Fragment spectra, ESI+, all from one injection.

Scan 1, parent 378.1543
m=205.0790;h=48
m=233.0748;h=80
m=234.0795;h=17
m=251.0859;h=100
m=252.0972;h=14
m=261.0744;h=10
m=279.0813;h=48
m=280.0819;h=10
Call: No formula scored well. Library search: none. Retention 6.2 min.

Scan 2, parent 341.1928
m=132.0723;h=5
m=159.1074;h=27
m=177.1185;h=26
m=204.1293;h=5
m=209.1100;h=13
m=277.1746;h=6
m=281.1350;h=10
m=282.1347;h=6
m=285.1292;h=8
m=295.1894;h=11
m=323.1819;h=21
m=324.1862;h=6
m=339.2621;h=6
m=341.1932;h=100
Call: Mass differences fit H2O to 323.1819, C4H8 to 285.1292, CH2O2 + H2O to 277.1746. No formula scored well. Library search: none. Retention 6.1 min.

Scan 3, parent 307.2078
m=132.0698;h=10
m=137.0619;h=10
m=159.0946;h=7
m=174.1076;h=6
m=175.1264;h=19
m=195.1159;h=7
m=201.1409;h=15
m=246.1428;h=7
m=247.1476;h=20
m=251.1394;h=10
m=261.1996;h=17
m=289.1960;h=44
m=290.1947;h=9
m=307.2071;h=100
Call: Mass differences fit H2O to 289.1960, CH2O2 to 261.1996. No formula scored well. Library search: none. Retention 6.1 min.

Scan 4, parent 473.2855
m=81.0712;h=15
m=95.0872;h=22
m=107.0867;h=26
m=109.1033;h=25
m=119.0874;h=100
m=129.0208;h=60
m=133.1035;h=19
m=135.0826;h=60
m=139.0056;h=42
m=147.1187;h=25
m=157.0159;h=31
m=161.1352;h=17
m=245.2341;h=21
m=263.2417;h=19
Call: Small ions: 107.0867 C8H11+, 81.0712 C6H9+. No formula scored well. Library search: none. Retention 6.3 min.

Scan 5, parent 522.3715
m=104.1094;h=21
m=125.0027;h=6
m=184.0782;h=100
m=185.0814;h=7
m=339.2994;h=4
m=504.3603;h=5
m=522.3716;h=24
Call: Ranked ion formulas (unconfirmed): C29H52N3O3S+ 0.19. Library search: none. Retention 7.2 min.

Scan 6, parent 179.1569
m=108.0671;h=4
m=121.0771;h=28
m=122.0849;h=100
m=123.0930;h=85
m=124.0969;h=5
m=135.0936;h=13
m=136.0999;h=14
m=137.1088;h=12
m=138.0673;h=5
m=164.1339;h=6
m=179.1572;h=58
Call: Mass differences fit C3H6 to 137.1088, C4H8 to 123.0930. No formula scored well. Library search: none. Retention 5.7 min.

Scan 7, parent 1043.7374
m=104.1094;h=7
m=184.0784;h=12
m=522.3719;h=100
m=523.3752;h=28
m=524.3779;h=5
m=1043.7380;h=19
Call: Ion formula probably C52H108NaO18+. This ion alone may not settle the call. Some main peaks are unassigned, so the spectrum may be mixed. Retention 7.2 min.

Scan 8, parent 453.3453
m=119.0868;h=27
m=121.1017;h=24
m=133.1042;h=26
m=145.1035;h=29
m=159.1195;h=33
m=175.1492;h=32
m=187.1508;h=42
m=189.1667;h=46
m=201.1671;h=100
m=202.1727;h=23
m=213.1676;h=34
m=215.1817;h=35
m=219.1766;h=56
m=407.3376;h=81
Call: Mass differences fit CH2O2 to 407.3376. Small ions: 121.1017 C9H13+. No formula scored well. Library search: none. Retention 6.1 min.

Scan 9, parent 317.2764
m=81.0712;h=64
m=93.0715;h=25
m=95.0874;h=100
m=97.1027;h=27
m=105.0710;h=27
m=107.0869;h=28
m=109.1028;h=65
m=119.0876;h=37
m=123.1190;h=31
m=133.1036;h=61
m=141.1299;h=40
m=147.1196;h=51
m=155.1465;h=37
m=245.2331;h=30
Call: Small ions: 81.0712 C6H9+. No formula scored well. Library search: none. Retention 6.7 min.

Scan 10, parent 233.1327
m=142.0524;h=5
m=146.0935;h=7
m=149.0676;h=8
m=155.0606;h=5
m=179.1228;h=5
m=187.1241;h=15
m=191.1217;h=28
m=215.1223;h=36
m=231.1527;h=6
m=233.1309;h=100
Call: Mass differences fit H2O to 215.1223, C2H2O to 191.1217. Ranked ion formulas (unconfirmed): C10H21N2O2S+ 0.08. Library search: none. Retention 5.8 min.

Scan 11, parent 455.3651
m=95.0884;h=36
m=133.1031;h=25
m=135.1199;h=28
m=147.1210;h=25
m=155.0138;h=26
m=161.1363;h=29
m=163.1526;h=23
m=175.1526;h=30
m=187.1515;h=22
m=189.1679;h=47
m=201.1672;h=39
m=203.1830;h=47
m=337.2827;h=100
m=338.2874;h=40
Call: Small ions: 163.1526 C6H19N4O+. No formula scored well. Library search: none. Retention 7.1 min.

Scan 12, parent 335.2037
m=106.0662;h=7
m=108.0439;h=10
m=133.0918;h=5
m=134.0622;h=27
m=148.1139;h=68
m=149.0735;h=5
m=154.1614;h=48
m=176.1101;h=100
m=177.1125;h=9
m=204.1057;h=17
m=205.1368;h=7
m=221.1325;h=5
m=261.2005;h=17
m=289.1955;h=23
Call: Mass differences fit CH2O2 to 289.1955, C2H2O3 to 261.2005. No formula scored well. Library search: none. Retention 6.0 min.

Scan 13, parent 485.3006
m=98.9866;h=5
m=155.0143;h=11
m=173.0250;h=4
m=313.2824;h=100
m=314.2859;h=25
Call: Ion formula probably C24H47NaO6P+. This ion alone may not settle the call. Retention 7.1 min.

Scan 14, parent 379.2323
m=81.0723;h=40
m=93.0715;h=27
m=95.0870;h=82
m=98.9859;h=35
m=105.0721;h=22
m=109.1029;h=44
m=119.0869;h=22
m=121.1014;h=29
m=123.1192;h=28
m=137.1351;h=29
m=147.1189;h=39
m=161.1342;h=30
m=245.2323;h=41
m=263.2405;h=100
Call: Small ions: 121.1014 C9H13+. No formula scored well. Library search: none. Retention 5.9 min.

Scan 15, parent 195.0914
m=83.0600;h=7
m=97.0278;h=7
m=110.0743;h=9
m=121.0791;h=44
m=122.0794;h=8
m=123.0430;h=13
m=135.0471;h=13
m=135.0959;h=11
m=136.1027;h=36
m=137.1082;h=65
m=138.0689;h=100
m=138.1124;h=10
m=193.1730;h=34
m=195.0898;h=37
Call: Small ions: 122.0794 C4H12NO3+. No formula scored well. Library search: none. Retention 6.4 min.

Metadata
Source given for the study: food metagenome
MS platform: maXis
Sample: method: C18 reverse phase UHPLC, ESI positive, Bruker maXis impact HD; food category: food_source_plant; material: Chocolate_syrup_thin_type; extract: ethanol-water (19:1); setting: solid material, frozen
Study: GFOP - Food - Beverage - Data set 1
Tags: GFOP, Food, Beverage, FoodOmics, untargeted metabolomics
MassIVE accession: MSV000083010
